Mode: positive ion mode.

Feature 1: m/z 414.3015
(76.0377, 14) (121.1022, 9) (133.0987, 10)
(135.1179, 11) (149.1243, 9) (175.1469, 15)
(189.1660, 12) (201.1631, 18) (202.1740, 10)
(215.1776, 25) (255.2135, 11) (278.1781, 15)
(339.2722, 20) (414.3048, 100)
The ion is C26H40NO3+. A better scan would help confirm this. Retention 376 s.

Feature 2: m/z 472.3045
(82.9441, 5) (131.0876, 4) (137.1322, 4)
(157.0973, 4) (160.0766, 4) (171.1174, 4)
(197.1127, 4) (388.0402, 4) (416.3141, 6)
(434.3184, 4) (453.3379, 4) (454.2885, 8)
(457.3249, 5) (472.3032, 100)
Ion formula probably C26H43NNaO5+. A better scan would help confirm this. Retention 376 s.

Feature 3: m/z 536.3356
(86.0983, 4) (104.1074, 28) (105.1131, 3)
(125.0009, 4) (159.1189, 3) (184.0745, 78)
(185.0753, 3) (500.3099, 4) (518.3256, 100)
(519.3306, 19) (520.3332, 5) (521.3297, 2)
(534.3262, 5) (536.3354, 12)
C26H51NO8P+; most likely C26H50NO8P as [M+H]+. No structure assigned. Likely class: Glycerophospholipids. Retention 377 s.
Peak assignments: 104.1074 C5H14NO+; 184.0745 C5H15NO4P+; 518.3256 C26H49NO7P+ (loss of H2O); 536.3354 C26H51NO8P+ (precursor)

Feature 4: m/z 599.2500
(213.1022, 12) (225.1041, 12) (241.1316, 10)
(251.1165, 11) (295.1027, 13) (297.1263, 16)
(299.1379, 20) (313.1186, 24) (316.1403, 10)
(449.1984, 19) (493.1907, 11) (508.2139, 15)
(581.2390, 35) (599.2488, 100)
Ion formula probably C33H35N4O7+. Retention 380 s.
Peak assignments: 213.1022 C13H13N2O+; 225.1041 C14H13N2O+; 241.1316 C10H17N4O3+; 297.1263 C17H17N2O3+; 313.1186 C17H17N2O4+; 316.1403 C14H22NO7+; 493.1907 C29H25N4O4+; 508.2139 C32H30NO5+ (loss of CH5N3O2); 581.2390 C33H33N4O6+ (loss of H2O); 599.2488 C33H35N4O7+ (precursor)

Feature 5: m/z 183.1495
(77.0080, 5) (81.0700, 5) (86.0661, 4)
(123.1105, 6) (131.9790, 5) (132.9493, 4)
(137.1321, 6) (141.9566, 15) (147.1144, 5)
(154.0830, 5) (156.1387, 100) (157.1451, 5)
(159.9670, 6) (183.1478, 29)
C10H19N2O+; most likely C10H18N2O as [M+H]+. No structure assigned. A better scan would help confirm this. Retention 382 s.
Peak assignments: 81.0700 C6H9+; 156.1387 C9H18NO+ (loss of HCN); 183.1478 C10H19N2O+ (precursor)

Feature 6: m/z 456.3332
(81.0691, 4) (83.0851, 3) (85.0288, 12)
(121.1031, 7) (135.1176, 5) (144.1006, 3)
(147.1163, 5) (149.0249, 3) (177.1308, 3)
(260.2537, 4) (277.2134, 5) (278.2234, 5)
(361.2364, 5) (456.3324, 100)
Ion formula probably C25H46NO6+. A better scan would help confirm this. Retention 384 s.

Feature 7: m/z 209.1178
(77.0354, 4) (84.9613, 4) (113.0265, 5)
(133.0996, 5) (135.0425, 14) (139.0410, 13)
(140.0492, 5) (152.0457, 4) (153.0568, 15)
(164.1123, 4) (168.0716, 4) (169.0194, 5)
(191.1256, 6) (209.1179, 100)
Ion formula probably C12H17O3+. Retention 384 s.

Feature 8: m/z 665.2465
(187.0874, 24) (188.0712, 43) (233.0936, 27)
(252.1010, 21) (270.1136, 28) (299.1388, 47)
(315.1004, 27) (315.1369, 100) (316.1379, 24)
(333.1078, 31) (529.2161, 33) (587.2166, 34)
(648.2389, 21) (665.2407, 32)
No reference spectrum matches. No formula scored well. Retention 384 s.

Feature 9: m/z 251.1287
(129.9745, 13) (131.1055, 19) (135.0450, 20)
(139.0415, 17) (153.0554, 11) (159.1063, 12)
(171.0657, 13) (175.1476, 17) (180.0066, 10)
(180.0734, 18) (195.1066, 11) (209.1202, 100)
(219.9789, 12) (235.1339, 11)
C14H19O4+; most likely C14H18O4 as [M+H]+. No structure assigned. Some main peaks are unassigned, so the spectrum may be mixed. Retention 385 s.

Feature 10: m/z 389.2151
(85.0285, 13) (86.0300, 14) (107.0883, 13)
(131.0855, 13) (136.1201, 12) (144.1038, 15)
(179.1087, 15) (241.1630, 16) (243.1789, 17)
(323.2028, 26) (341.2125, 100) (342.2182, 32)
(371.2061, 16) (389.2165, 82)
Ion formula probably C23H33O3S+. Retention 394 s.
Peak assignments: 85.0285 C4H5O2+; 131.0855 C10H11+; 241.1630 C14H25OS+; 243.1789 C14H27OS+; 323.2028 C22H27O2+ (loss of CH6OS); 341.2125 C22H29O3+ (loss of CH4S); 371.2061 C23H31O2S+ (loss of H2O); 389.2165 C23H33O3S+ (precursor)
Possible structures for C23H32O3S [M+H]+ (probability): 38% 7-thiomethylspironolactone, CSC1CC2=CC(=O)CCC2(C)C2CCC3(C)C(CCC34CCC(=O)O4)C12; 62% none of these

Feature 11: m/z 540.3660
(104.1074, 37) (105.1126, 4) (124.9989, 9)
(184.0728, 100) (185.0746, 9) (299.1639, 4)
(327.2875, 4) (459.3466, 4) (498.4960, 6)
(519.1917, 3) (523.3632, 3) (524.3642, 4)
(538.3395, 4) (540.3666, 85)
The ion is C26H55NO8P+. A better scan would help confirm this. Retention 395 s.
Peak assignments: 104.1074 C5H14NO+; 184.0728 C9H12O4+•; 299.1639 C12H28O6P+; 540.3666 C26H55NO8P+ (precursor)

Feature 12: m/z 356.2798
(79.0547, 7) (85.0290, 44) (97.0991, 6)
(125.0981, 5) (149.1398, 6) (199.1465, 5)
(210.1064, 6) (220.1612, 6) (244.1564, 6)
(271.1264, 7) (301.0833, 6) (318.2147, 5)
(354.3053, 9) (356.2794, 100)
Ion formula probably C20H38NO4+. Retention 396 s.

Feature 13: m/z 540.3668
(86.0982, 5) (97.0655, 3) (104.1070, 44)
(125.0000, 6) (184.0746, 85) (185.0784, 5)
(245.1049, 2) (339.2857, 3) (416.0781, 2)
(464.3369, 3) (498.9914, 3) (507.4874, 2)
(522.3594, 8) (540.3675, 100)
C26H55NO8P+; most likely C26H54NO8P as [M+H]+. No structure assigned. Retention 396 s.
Peak assignments: 104.1070 C5H14NO+; 125.0000 C2H6O4P+; 184.0746 C5H15NO4P+; 522.3594 C26H53NO7P+ (loss of H2O); 540.3675 C26H55NO8P+ (precursor)

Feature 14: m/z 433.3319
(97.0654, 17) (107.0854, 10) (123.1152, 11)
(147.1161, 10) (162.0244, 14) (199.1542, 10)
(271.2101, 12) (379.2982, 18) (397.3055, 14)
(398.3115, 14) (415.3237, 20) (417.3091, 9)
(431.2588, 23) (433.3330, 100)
The ion is C27H45O4+. Retention 397 s.

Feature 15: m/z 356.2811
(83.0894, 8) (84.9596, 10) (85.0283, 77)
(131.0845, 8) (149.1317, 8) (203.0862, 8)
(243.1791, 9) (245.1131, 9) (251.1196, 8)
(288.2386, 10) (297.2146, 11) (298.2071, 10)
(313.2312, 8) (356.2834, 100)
Ion formula probably C20H38NO4+. Retention 397 s.

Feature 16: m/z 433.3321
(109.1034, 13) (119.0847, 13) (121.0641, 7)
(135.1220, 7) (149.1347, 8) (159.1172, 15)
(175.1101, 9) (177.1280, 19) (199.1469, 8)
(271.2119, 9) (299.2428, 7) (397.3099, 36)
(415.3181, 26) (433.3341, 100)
The ion is C27H45O4+. A better scan would help confirm this. Retention 398 s.

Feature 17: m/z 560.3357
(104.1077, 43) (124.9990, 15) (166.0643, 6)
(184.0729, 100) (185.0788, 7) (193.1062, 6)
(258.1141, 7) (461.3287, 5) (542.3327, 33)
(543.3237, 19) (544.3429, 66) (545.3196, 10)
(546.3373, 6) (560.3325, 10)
C28H51NO8P+; most likely C28H50NO8P as [M+H]+. No structure assigned. Retention 398 s.

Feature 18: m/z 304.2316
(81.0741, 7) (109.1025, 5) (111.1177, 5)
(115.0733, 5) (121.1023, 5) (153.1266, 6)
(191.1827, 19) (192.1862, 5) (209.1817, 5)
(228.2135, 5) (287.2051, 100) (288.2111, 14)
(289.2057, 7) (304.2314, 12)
Ion formula probably C16H34NO2S+. A better scan would help confirm this. Retention 399 s.
Peak assignments: 109.1025 C8H13+; 111.1177 C8H15+; 121.1023 C9H13+; 287.2051 C16H31O2S+ (loss of NH3); 304.2314 C16H34NO2S+ (precursor)

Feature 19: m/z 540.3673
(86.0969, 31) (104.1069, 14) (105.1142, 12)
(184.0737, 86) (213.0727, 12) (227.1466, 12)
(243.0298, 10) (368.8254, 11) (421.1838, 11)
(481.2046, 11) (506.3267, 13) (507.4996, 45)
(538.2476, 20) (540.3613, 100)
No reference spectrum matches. No formula scored well. By mass alone: 105.1142 C3H13N4+, 104.1069 C5H14NO+, 86.0969 C5H12N+. Retention 399 s.

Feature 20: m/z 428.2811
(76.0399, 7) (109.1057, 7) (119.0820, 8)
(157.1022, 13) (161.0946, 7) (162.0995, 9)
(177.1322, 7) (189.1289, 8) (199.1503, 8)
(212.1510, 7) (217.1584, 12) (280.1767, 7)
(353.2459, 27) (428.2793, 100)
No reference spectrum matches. No formula scored well. By mass alone: 157.1022 C12H13+, 119.0820 C4H11N2O2+, 76.0399 C2H6NO2+. Retention 401 s.

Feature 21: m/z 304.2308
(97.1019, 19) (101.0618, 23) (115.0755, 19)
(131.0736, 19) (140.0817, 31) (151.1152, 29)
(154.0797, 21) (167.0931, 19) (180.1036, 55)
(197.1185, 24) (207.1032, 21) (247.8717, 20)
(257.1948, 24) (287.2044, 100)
Ion formula probably C16H34NO2S+. A better scan would help confirm this. Retention 401 s.

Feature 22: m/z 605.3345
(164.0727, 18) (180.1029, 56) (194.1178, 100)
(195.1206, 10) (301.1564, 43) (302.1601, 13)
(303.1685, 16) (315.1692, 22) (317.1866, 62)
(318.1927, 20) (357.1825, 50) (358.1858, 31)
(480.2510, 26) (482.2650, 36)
C34H45N4O6+; most likely C34H44N4O6 as [M+H]+. No structure assigned. Retention 402 s.
Peak assignments: 180.1029 C10H14NO2+; 194.1178 C11H16NO2+; 301.1564 C17H21N2O3+; 303.1685 C12H23N4O5+; 317.1866 C18H25N2O3+; 357.1825 C20H25N2O4+; 358.1858 C15H26N4O6+•; 480.2510 C27H34N3O5+; 482.2650 C27H36N3O5+

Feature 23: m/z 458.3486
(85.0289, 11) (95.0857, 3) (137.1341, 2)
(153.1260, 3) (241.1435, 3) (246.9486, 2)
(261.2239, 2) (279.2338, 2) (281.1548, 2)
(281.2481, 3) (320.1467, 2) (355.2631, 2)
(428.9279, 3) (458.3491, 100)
The ion is C25H48NO6+. A better scan would help confirm this. Retention 406 s.

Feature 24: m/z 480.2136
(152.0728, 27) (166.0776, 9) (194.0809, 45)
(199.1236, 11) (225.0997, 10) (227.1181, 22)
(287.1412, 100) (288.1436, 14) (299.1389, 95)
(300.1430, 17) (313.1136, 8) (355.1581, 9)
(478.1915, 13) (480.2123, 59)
Ion formula probably C26H30N3O6+. Retention 406 s.
Peak assignments: 194.0809 C10H12NO3+; 199.1236 C13H15N2+; 225.0997 C11H15NO4+•; 227.1181 C14H15N2O+; 287.1412 C16H19N2O3+; 299.1389 C17H19N2O3+; 480.2123 C26H30N3O6+ (precursor)

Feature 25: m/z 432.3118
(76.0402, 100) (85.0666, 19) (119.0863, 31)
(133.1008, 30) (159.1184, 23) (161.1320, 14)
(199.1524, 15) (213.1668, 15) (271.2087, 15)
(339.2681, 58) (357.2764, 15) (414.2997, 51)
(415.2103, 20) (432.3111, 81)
C26H42NO4+; most likely C26H41NO4 as [M+H]+. No structure assigned. Retention 407 s.
Peak assignments: 76.0402 C2H6NO2+; 119.0863 C9H11+; 133.1008 C10H13+; 159.1184 C12H15+; 339.2681 C24H35O+ (loss of C2H7NO3); 414.2997 C26H40NO3+ (loss of H2O); 432.3111 C26H42NO4+ (precursor)
Possible structures (probability): 18% CC(CCC(=O)NCC(=O)O)C1CCC2C3CCC4CC(=O)CCC4(C)C3CCC12C as [M+H]+ (in silico); 3% Glycoursodeoxycholic acid, CC(CCC(=O)NCC(=O)O)C1CCC2C3C(O)CC4CC(O)CCC4(C)C3CCC12C as [M+H-H2O]+; 79% none of these

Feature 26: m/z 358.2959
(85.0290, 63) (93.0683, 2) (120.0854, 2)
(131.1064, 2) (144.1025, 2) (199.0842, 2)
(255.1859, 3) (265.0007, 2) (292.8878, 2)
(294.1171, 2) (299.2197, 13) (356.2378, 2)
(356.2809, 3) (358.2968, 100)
Ion formula probably C20H40NO4+. Retention 407 s.
Peak assignments: 85.0290 C4H5O2+; 358.2968 C20H40NO4+ (precursor)

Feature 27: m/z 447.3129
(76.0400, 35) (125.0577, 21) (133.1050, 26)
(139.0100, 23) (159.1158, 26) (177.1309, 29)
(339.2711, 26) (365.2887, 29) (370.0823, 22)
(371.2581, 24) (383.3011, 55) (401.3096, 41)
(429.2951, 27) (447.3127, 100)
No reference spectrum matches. No formula scored well. Neutral losses: CH2O2 to 401.3096. By mass alone: 76.0400 C2H6NO2+. Retention 408 s.

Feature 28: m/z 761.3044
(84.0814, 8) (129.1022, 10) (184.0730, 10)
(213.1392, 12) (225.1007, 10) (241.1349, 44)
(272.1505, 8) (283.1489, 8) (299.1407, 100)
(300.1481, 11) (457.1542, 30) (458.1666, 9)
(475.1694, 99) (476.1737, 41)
Ion formula probably C39H45N4O12+. Retention 408 s.
Peak assignments: 84.0814 C5H10N+; 129.1022 C6H13N2O+; 184.0730 C7H10N3O3+; 213.1392 C14H17N2+; 225.1007 C11H15NO4+•; 241.1349 C15H17N2O+; 272.1505 C13H22NO5+; 283.1489 C22H19+; 299.1407 C17H19N2O3+; 300.1481 C17H20N2O3+•; 458.1666 C20H28NO11+
Possible structures for C39H44N4O12 [M+H]+ (probability): 16% Bilirubin glucuronide, C=CC1=C(C)C(=Cc2[nH]c(Cc3[nH]c(C=C4NC(=O)C(C)=C4C=C)c(C)c3CCC(=O)O)c(CCC(=O)OC3OC(C(=O)O)C(O)C(O)C3O)c2C)NC1=O; 6% C=CC1=C(C)C(=Cc2[nH]c(Cc3c(CCC(=O)O)c(C)c(C=C4NC(=O)C(C)=C4C=C)n3C3OC(C(=O)O)C(O)C(O)C3O)c(CCC(=O)O)c2C)NC1=O (in silico); 5% mono(glucosyluronic acid)bilirubin, C=CC1=C(C)C(=Cc2[nH]c(Cc3[nH]c(C=C4NC(=O)C(C)=C4C=C)c(C)c3CCC(=O)OC3OC(C(=O)O)C(O)C(O)C3O)c(CCC(=O)O)c2C)NC1=O; 3% C=CC1=C(C)C(=Cc2[nH]c(Cc3[nH]c(C=C4NC(=O)C(C)=C4C=C)c(C)c3CCC(=O)O)c(CCC(=O)OC3C(O)C(O)OC(C(=O)O)C3O)c2C)NC1=O; 70% none of these

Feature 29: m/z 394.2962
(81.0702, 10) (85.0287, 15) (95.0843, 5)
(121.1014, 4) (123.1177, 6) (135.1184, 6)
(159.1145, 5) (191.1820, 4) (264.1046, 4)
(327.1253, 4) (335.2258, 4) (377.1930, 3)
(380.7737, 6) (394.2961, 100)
Ion formula probably C23H40NO4+. Retention 408 s.

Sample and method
Species: Homo sapiens
Acquired on: maXis 4G
Preparation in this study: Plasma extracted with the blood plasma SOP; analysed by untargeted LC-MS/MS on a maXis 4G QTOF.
Clinical group: healthy
Material: blood plasma
Project: Nobel twin study blood plasma
Accession: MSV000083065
